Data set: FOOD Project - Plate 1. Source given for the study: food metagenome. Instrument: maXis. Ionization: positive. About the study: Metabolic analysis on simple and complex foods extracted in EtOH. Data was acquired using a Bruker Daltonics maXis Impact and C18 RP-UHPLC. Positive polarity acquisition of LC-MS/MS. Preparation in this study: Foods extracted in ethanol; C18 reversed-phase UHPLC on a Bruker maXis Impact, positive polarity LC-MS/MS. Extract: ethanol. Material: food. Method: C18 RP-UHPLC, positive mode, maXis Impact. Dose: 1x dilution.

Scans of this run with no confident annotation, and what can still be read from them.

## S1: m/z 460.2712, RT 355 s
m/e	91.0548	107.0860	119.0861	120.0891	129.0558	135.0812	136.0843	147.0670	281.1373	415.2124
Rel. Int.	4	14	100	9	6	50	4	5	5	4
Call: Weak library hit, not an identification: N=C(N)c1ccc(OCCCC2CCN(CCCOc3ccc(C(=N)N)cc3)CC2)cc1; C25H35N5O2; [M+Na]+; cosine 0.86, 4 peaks. No confident formula. Fragments with one fitting formula: 147.0670 C7H7N4+, 135.0812 C9H11O+, 129.0558 C6H9O3+, 119.0861 C9H11+, 107.0860 C8H11+.

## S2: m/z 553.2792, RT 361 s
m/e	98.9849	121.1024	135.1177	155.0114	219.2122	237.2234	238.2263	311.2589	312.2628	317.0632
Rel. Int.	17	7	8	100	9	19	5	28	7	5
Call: Tentatively the lipid LPI 16:1 (C25H47O12P, [M+H-H2O]+).
Peak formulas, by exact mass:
  98.9849 H4O4P+
  121.1024 C9H13+
  135.1177 C10H15+
  155.0114 C3H8O5P+
  219.2122 C16H27+
  311.2589 C19H35O3+
  317.0632 C9H18O10P+

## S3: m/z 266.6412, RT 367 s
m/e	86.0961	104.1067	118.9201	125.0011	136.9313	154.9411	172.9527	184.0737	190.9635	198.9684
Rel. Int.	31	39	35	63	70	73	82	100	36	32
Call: Likely inorganic or metal-containing ion.
